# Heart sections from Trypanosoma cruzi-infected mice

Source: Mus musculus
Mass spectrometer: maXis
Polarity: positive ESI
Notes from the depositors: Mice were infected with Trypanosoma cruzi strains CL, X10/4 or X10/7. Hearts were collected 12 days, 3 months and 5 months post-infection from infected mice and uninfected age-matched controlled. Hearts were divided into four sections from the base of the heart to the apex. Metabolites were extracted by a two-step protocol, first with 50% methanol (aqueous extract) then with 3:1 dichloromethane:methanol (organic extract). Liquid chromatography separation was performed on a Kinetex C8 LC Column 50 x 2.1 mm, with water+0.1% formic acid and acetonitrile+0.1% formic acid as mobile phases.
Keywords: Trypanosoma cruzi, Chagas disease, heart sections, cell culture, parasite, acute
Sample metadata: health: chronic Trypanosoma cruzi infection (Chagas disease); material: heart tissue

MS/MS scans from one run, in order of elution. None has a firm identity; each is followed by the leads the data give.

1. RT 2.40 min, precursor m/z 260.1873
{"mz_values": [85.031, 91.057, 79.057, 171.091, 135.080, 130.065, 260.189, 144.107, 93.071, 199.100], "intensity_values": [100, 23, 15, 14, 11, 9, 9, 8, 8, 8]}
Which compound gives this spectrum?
Best ion formula, uncertain: C13H26NO4+. This scan alone may not settle the call. Much of the strong signal is not assigned to this ion.

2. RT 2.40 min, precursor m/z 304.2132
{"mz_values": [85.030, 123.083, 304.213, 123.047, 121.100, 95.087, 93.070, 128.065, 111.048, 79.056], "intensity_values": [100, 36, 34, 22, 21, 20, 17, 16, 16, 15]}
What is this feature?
Ion formula C15H30NO5+; adduct and structure open. This scan alone may not settle the call. Much of the strong signal is not assigned to this ion.

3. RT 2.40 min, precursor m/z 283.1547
{"mz_values": [123.082, 93.072, 83.052, 119.088, 283.154, 84.085, 121.101, 82.072, 79.058, 97.066], "intensity_values": [100, 36, 35, 29, 28, 28, 22, 22, 21, 18], "label": ["C8H11O+ loss of C7H12O4", "C7H9+ loss of C8H14O5", "", "C9H11+ loss of C6H12O5", "C15H23O5+ precursor", "", "C9H13+ loss of C6H10O5", "", "", "C6H9O+ loss of C9H14O4"]}
What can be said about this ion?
Best ion formula, uncertain: C15H23O5+.

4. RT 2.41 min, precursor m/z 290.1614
{"mz_values": [137.048, 123.083, 95.051, 105.070, 97.066, 109.104, 129.072, 81.071, 109.069, 121.105], "intensity_values": [100, 34, 28, 26, 25, 20, 18, 17, 16, 16], "label": ["", "", "C6H7O+ loss of C7H17NO5", "C8H9+ loss of C5H15NO6", "C6H9O+ loss of C7H15NO5", "", "", "C6H9+", "", ""]}
Identity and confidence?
Best ion formula, uncertain: C13H24NO6+. This scan alone may not settle the call.

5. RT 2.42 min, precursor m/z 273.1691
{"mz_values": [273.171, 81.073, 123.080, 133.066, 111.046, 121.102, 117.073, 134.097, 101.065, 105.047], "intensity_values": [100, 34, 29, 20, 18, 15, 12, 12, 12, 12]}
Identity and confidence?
Fragments with one fitting formula: 121.102 C9H13+, 111.046 C6H7O2+.

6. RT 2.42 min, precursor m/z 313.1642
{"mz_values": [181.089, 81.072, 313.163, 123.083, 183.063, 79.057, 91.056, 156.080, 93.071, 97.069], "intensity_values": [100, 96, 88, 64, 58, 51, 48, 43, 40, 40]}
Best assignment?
Best ion formula, uncertain: C16H25O6+. Much of the strong signal is not assigned to this ion.

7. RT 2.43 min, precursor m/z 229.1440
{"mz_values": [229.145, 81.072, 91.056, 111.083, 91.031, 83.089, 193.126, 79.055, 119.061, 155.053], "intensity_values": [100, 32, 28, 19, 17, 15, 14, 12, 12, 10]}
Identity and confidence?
Best ion formula, uncertain: C12H21O4+. The call may need more than this one scan. Much of the strong signal is not assigned to this ion.

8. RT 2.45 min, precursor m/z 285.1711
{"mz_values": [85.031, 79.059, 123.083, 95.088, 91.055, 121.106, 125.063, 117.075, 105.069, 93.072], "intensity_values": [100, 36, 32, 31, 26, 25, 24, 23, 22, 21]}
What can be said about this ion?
Best ion formula, uncertain: C15H25O5+. This scan alone may not settle the call. Much of the strong signal is not assigned to this ion.

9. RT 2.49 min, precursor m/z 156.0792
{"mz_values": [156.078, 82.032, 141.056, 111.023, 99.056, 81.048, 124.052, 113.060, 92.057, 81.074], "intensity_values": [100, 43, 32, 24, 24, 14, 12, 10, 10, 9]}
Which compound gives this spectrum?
Mass differences fit CH4O to 124.052, C2H5NO2 to 81.048. Fragments with one fitting formula: 99.056 C4H7N2O+.

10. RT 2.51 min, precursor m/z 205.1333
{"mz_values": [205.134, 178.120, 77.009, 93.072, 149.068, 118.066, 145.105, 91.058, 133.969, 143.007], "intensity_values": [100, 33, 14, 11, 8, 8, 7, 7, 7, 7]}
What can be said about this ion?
Best ion formula, uncertain: C12H17N2O+. This scan alone may not settle the call.

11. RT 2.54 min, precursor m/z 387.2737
{"mz_values": [205.132, 178.123, 79.057, 123.084, 99.046, 105.073, 95.089, 81.072, 107.088, 171.017], "intensity_values": [100, 30, 27, 25, 23, 23, 19, 18, 17, 17], "label": ["", "C11H16NO+", "", "", "C5H7O2+", "", "", "", "", ""]}
Annotation?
Ion formula C20H36N4NaO2+; adduct and structure open. This scan alone may not settle the call.

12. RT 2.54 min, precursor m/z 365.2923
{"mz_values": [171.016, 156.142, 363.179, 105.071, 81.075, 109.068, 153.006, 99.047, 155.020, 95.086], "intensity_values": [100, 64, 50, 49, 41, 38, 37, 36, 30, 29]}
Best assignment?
Ion formula C20H37N4O2+; adduct and structure open. This scan alone may not settle the call. Much of the strong signal is not assigned to this ion.

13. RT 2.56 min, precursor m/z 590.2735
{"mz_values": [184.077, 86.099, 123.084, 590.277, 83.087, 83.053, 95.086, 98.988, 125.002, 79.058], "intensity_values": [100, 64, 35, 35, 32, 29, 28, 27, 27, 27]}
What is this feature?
Fragments with one fitting formula: 95.086 C7H11+, 83.087 C6H11+.

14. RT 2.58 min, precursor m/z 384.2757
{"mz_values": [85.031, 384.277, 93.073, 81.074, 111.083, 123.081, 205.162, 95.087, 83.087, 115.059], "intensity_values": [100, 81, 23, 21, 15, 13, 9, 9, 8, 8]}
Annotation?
Best ion formula, uncertain: C21H38NO5+. Much of the strong signal is not assigned to this ion.

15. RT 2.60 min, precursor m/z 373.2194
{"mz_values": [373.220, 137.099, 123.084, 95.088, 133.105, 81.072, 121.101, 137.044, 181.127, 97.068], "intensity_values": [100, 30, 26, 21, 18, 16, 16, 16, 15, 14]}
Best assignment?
Best ion formula, uncertain: C19H33O7+. This scan alone may not settle the call.
